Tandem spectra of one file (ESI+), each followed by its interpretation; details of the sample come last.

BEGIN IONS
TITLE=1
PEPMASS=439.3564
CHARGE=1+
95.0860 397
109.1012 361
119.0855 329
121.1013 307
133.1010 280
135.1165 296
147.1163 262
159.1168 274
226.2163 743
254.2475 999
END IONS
The ion is C30H47O2+. RT 5.7 min.
Peaks:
- 159.1168 C12H15+
- 147.1163 C11H15+
- 135.1165 C10H15+
- 133.1010 C10H13+
- 121.1013 C9H13+
- 119.0855 C9H11+
- 109.1012 C8H13+
- 95.0860 C7H11+

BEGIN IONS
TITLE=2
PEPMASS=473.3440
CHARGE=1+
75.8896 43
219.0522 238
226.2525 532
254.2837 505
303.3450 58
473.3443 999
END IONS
The ion is C24H50NaO7+. Another ion of the same compound would help confirm this. Much of the strong signal is not assigned to this ion. RT 5.7 min.

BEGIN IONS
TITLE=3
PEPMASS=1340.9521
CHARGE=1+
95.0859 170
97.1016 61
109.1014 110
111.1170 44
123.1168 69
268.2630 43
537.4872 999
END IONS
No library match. No formula scored well. Low-mass fragments fit 123.1168 C9H15+, 109.1014 C8H13+, 97.1016 C7H13+, 95.0859 C7H11+. RT 8.0 min.

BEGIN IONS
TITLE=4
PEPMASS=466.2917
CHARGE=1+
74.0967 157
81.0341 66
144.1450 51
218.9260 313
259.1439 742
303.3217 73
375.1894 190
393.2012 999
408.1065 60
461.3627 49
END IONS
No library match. No formula scored well. Low-mass fragments fit 81.0341 C5H5O+, 74.0967 C4H12N+. RT 3.0 min.

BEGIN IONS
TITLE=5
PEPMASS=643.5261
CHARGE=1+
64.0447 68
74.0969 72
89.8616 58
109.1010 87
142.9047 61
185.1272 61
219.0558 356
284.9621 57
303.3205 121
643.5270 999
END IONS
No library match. No formula scored well. Low-mass fragments fit 109.1010 C8H13+, 74.0969 C4H12N+. RT 6.3 min.

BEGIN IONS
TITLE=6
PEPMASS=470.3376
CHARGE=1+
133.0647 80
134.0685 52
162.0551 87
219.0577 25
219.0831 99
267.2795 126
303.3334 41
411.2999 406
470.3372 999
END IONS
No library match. Tentative formulas, best first: C28H44N3O3+, score 0.37. Low-mass fragments fit 133.0647 C9H9O+. RT 4.5 min.

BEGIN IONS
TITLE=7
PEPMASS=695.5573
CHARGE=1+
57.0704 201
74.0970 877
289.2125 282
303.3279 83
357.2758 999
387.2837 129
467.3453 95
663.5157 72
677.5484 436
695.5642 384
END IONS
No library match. Tentative formulas, best first: C40H75N2O7+, score 0.79. If right, neutral C40H74N2O7, [M+H]+. Under C40H75N2O7+: fragment formulas: 677.5484 C40H73N2O6+, 357.2758 C19H37N2O4+, 289.2125 C14H29N2O4+, 74.0970 C4H12N+, 57.0704 C4H9+. Neutral losses: H2O to 677.5484. RT 6.4 min.

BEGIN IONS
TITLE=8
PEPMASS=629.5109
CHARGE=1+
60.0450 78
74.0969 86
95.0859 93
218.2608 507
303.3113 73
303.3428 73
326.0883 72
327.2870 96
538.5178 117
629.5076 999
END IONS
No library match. No formula scored well. Low-mass fragments fit 95.0859 C7H11+, 74.0969 C4H12N+. RT 7.2 min.

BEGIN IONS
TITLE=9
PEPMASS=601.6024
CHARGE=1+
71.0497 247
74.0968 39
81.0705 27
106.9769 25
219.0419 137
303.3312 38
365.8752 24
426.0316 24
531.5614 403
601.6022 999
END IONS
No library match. No formula scored well. Low-mass fragments fit 81.0705 C6H9+, 74.0968 C4H12N+, 71.0497 C4H7O+. RT 7.3 min.

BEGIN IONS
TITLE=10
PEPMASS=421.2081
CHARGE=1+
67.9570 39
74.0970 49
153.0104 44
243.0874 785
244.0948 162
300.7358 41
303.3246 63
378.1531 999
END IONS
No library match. Tentative formulas, best first: C20H29N4O6+, score 0.20. RT 2.8 min.

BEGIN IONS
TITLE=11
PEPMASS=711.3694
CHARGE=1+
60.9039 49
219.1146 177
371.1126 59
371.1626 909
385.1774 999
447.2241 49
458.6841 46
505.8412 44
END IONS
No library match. Tentative formulas, best first: C38H56NaO11+, score 0.22. RT 8.2 min.

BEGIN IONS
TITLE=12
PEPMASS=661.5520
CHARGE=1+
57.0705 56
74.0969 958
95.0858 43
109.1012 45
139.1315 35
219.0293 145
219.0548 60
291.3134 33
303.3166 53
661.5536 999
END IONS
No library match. Tentative formulas, best first: C40H73N2O5+, score 0.11. Low-mass fragments fit 74.0969 C4H12N+. RT 7.1 min.

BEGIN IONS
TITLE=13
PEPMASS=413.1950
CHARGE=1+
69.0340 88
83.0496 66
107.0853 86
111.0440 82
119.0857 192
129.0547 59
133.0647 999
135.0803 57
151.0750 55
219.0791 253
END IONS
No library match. No formula scored well. Low-mass fragments fit 135.0803 C9H11O+, 129.0547 C6H9O3+, 119.0857 C9H11+, 111.0440 C6H7O2+, 107.0853 C8H11+, 83.0496 C5H7O+, 69.0340 C4H5O+. RT 4.6 min.

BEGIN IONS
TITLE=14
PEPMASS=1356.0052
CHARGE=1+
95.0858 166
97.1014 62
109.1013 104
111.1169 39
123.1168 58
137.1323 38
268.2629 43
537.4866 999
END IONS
The ion is C72H145N2O16P2+. Another ion of the same compound would help confirm this. Much of the strong signal is not assigned to this ion. RT 8.0 min.

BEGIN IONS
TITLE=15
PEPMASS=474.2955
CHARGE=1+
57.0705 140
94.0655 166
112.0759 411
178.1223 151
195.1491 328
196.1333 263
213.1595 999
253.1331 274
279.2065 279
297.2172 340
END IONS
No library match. No formula scored well. Low-mass fragments fit 112.0759 C6H10NO+, 94.0655 C6H8N+. RT 3.8 min.

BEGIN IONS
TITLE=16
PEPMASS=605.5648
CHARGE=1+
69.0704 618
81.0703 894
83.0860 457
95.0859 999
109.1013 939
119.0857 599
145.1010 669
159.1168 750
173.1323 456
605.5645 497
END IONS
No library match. Tentative formulas, best first: C43H73O+, score 0.86. If right, neutral C43H72O, [M+H]+. Under C43H73O+: assigned ions: 173.1323 C13H17+, 159.1168 C12H15+, 145.1010 C11H13+, 119.0857 C9H11+, 109.1013 C8H13+, 95.0859 C7H11+, 83.0860 C6H11+, 81.0703 C6H9+, 69.0704 C5H9+. RT 7.4 min.

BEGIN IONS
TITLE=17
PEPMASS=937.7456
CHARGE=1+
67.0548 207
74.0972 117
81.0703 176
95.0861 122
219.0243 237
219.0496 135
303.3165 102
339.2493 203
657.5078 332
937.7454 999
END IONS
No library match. No formula scored well. Low-mass fragments fit 95.0861 C7H11+, 81.0703 C6H9+. RT 7.4 min.

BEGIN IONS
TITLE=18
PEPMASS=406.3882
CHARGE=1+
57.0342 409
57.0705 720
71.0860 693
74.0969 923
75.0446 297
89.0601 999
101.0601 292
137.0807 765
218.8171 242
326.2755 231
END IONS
Ion formula probably C23H52NO4+. RT 6.1 min.
Peaks:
- 137.0807 C5H13O4+
- 101.0601 C5H9O2+
- 75.0446 C3H7O2+
- 71.0860 C5H11+
- 57.0705 C4H9+
- 57.0342 C3H5O+

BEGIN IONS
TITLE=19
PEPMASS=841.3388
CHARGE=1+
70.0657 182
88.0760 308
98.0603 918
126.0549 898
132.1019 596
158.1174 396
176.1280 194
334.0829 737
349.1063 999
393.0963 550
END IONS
C42H53N2O16+; most likely C42H52N2O16 as [M+H]+. No structure assigned. RT 3.7 min.
Chance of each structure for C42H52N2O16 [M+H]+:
- CCC1(O)CC(OC2CC(N(C)C)C(OC3CC(O)C(OC4OC(C)C(=O)C=C4N)C(C)O3)C(C)O2)c2c(cc3c(c2O)C(=O)c2c(O)ccc(O)c2C3=O)C1C(=O)OC, p=0.44
- 11-Hydroxy-aclacinomycin X, CCC1(O)CC(OC2CC(N(C)C)C(OC3CC(O)C(OC4OC(C)C(=O)C=C4N)C(C)O3)C(C)O2)c2c(O)c3c(c(O)c2C1C(=O)OC)C(=O)c1cccc(O)c1C3=O, p=0.11
- not listed, p=0.45
Peaks:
- 393.0963 C22H17O7+
- 176.1280 C8H18NO3+
- 158.1174 C8H16NO2+
- 132.1019 C6H14NO2+
- 126.0549 C6H8NO2+
- 98.0603 C5H8NO+
- 88.0760 C4H10NO+
- 70.0657 C4H8N+

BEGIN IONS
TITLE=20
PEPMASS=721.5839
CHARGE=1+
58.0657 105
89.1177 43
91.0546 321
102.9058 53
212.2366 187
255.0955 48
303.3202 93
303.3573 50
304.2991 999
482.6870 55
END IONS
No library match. No formula scored well. Low-mass fragments fit 91.0546 C7H7+, 58.0657 C3H8N+. RT 4.7 min.

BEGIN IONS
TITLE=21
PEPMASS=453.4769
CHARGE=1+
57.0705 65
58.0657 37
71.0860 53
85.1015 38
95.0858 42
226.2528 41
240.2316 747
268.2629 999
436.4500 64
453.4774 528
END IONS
C29H61N2O+; most likely C29H60N2O as [M+H]+. No structure assigned. RT 5.7 min.
Peaks:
- 453.4774 C29H61N2O+ (precursor)
- 268.2629 C17H34NO+
- 240.2316 C15H30NO+
- 226.2528 C15H32N+
- 95.0858 C7H11+
- 71.0860 C5H11+
- 57.0705 C4H9+

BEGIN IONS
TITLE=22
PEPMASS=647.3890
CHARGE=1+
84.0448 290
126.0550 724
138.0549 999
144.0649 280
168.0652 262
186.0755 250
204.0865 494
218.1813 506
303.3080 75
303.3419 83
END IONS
Ion formula probably C35H55N2O9+. RT 5.2 min.
Peaks:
- 204.0865 C8H14NO5+
- 186.0755 C8H12NO4+
- 168.0652 C8H10NO3+
- 144.0649 C6H10NO3+
- 138.0549 C7H8NO2+
- 126.0550 C6H8NO2+
- 84.0448 C4H6NO+

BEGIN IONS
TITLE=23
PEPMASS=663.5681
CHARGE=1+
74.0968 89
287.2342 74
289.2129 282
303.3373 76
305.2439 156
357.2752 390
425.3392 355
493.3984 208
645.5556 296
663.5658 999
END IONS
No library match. Tentative formulas, best first: C40H75N2O5+, score 0.48. Low-mass fragments fit 74.0968 C4H12N+. RT 7.3 min.

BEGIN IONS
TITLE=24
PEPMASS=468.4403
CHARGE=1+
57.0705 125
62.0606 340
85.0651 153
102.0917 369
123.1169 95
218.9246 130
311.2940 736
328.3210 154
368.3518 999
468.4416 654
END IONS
Likely CCCCCCCCCCCCCCCCCC(=O)OCCN1C(C)(C)CC(O)CC1(C)C or a close isomer (C29H57NO3, [M+H]+). RT 5.6 min.
Chance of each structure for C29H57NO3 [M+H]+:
- CCCCCCCCCCCCCCCCCC(=O)OCCN1C(C)(C)CC(O)CC1(C)C, p=0.72
- not listed, p=0.28
Peaks:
- 468.4416 C29H58NO3+ (precursor)
- 368.3518 C23H46NO2+
- 328.3210 C20H42NO2+
- 311.2940 C20H39O2+
- 123.1169 C9H15+
- 102.0917 C5H12NO+
- 85.0651 C5H9O+
- 62.0606 C2H8NO+
- 57.0705 C4H9+

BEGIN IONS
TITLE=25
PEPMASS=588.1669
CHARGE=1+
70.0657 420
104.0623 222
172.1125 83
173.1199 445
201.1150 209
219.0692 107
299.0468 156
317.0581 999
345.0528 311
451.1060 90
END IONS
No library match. No formula scored well. Low-mass fragments fit 172.1125 C12H14N+, 70.0657 C4H8N+. RT 2.0 min.

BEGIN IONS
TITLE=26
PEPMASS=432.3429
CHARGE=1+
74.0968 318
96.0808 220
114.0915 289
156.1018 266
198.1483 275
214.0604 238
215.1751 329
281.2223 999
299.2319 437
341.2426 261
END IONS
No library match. No formula scored well. Low-mass fragments fit 156.1018 C8H14NO2+, 114.0915 C6H12NO+, 96.0808 C6H10N+, 74.0968 C4H12N+. RT 2.7 min.

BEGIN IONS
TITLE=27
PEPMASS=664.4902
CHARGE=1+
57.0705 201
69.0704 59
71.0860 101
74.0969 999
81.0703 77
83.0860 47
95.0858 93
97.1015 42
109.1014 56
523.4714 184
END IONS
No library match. Tentative formulas, best first: C35H71NO8P+, score 0.80. If right, neutral C35H70NO8P, [M+H]+. Under C35H71NO8P+: peaks explained: 523.4714 C33H63O4+, 109.1014 C8H13+, 97.1015 C7H13+, 95.0858 C7H11+, 83.0860 C6H11+, 81.0703 C6H9+, 74.0969 C4H12N+, 71.0860 C5H11+, 69.0704 C5H9+, 57.0705 C4H9+. Neutral losses: C2H8NO4P to 523.4714. RT 7.1 min.

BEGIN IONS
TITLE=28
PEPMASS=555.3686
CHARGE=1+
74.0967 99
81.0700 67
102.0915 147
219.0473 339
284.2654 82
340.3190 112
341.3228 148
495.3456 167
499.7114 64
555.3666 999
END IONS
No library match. No formula scored well. Low-mass fragments fit 102.0915 C5H12NO+, 81.0700 C6H9+, 74.0967 C4H12N+. RT 5.5 min.

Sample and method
Sample origin: Streptomyces sp.
MS platform: Q Exactive HF
Study design: Non-targeted metabolomics of extracts from Streptomyces isolates, intended for natural product discovery in a teaching class. Extracts of several isolates are compared with a media blank and a QC mix.
Run details: method: high mass range acquisition
Data set: Tuebingen Natural Product discover Class
